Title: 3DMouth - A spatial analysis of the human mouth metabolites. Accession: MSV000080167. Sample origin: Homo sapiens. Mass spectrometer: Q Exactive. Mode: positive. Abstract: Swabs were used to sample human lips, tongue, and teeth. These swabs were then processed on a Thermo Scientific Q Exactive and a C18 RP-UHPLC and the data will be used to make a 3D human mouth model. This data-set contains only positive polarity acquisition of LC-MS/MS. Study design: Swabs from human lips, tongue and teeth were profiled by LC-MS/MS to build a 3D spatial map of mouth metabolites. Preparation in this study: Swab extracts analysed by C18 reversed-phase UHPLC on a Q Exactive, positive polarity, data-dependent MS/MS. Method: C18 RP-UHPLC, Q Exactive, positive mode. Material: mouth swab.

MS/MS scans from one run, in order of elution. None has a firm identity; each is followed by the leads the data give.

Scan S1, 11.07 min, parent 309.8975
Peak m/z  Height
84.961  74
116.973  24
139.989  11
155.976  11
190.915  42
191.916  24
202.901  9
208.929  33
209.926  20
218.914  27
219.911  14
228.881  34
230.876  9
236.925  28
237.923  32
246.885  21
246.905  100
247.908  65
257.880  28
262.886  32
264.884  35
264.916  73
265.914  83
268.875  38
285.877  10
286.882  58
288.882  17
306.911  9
Likely inorganic or metal-containing ion. (p = 0.80)

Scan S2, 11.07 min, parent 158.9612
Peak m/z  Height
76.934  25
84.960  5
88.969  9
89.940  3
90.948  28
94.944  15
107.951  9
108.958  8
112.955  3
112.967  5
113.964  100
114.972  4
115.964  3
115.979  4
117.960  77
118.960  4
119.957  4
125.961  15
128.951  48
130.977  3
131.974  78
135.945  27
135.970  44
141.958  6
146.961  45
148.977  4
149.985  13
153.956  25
Likely inorganic or metal-containing ion. (p = 0.80)

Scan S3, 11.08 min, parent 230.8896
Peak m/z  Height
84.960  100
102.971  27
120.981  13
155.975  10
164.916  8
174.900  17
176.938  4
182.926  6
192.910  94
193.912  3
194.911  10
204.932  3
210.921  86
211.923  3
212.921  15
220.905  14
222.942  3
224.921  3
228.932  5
Likely inorganic or metal-containing ion. (p = 0.80)

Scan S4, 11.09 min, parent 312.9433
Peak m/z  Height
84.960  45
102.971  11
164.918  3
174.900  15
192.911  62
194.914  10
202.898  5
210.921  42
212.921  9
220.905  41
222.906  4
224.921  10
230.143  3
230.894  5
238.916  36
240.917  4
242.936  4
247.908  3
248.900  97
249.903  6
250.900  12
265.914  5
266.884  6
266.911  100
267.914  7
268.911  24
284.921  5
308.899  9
Likely inorganic or metal-containing ion. (p = 0.80)

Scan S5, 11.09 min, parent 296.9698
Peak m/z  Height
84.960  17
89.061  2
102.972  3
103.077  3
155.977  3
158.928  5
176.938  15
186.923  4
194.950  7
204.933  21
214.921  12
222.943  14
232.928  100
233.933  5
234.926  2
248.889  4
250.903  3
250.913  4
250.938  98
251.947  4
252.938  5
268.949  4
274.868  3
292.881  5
Likely inorganic or metal-containing ion. (p = 0.80)

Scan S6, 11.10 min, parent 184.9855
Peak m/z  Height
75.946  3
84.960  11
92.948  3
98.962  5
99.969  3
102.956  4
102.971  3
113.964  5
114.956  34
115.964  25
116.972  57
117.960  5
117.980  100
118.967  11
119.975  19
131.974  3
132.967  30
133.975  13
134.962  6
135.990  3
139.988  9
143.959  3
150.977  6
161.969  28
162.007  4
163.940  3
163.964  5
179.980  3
Likely inorganic or metal-containing ion. (p = 0.80)

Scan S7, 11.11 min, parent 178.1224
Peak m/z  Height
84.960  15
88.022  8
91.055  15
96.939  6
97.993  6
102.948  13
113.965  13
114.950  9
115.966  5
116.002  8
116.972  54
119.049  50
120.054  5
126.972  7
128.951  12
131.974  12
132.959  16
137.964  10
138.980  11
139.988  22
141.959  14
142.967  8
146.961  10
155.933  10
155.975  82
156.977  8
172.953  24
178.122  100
Tentative composition C11H16NO+. Some main peaks are unassigned, so the spectrum may be mixed.

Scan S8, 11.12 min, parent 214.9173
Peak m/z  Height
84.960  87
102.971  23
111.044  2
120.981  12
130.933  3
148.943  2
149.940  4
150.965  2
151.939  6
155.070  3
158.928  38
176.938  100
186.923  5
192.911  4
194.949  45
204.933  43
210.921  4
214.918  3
Likely inorganic or metal-containing ion. (p = 0.80)

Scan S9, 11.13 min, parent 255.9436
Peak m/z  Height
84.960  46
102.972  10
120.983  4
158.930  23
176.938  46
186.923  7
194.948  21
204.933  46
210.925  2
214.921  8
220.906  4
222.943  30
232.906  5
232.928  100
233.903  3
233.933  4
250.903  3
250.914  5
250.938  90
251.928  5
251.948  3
Likely inorganic or metal-containing ion. (p = 0.80)

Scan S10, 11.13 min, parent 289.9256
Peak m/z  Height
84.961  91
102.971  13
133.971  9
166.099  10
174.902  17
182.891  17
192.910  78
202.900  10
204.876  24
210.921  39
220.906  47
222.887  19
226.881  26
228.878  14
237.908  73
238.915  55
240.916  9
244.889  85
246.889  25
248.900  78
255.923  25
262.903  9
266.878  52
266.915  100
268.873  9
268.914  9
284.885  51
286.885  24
Likely inorganic or metal-containing ion. (p = 0.80)

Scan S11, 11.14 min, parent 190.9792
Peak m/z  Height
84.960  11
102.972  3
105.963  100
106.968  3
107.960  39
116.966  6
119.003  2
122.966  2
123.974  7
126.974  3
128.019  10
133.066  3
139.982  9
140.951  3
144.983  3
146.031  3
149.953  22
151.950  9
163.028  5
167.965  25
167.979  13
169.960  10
Likely inorganic or metal-containing ion. (p = 0.80)

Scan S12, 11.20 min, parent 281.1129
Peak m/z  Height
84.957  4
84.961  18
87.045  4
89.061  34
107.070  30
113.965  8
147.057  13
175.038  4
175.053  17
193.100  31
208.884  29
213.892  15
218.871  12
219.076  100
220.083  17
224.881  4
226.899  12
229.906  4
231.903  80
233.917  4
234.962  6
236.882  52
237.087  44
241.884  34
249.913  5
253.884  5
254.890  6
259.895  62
By mass alone: 107.070 C4H11O3+, 89.061 C4H9O2+.

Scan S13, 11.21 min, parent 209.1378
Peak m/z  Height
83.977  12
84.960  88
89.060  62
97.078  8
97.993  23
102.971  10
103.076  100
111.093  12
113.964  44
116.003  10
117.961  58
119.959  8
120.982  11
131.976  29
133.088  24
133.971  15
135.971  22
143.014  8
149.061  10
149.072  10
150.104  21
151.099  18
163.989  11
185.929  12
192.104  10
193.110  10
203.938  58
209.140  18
Likely formula C9H20O5 ([M+H]+, ion C9H21O5+). Some main peaks are unassigned, so the spectrum may be mixed.

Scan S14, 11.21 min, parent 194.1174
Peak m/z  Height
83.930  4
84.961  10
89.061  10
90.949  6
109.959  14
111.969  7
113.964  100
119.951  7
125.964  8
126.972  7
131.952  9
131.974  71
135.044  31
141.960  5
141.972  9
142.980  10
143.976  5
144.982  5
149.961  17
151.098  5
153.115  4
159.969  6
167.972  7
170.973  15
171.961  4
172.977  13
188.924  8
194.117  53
Tentative composition C11H16NO2+. Some main peaks are unassigned, so the spectrum may be mixed.

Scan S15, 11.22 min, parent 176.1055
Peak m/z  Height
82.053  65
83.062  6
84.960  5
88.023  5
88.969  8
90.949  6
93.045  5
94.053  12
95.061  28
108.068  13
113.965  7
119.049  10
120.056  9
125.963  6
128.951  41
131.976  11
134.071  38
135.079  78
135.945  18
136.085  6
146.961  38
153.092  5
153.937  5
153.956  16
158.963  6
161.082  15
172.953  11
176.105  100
Tentative composition C11H14NO+. Another ion of the same compound would help confirm this.

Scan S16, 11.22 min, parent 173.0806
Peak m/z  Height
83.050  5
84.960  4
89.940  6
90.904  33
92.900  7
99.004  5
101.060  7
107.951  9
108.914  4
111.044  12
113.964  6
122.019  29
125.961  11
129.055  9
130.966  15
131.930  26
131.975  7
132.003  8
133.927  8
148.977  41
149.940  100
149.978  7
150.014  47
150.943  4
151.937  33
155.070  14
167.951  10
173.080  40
Ion formula C8H13O4+; adduct and structure open. This scan alone may not settle the call. Some main peaks are unassigned, so the spectrum may be mixed.

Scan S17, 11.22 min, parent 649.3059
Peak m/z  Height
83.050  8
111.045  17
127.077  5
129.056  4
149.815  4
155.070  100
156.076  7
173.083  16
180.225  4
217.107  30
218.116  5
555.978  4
Tentative composition C30H49O15+. (p = 0.66).
Assigned peaks: 217.107 C10H17O5+ | 173.083 C8H13O4+ | 129.056 C6H9O3+ | 111.045 C6H7O2+ | 83.050 C5H7O+
Ranked candidates for C30H48O15 [M+H]+: O=C1CCCCC(=O)OCCOCCOC(=O)CCCCC(=O)OCCOCCOC(=O)CCCCC(=O)OCCOCCO1 (in silico), p=22% | something else, p=78%

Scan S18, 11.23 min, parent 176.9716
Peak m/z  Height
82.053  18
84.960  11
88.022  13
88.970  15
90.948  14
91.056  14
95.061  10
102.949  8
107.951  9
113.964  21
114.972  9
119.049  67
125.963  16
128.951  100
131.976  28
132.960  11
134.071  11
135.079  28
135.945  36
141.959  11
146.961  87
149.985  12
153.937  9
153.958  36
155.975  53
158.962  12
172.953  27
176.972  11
Likely inorganic or metal-containing ion. (p = 0.80)

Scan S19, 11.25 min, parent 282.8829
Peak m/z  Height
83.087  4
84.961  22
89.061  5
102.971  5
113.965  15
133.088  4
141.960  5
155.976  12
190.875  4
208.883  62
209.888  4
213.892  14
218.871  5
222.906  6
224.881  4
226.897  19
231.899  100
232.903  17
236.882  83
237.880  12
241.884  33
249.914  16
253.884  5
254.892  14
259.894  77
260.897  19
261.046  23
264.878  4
Likely inorganic or metal-containing ion. (p = 0.80)
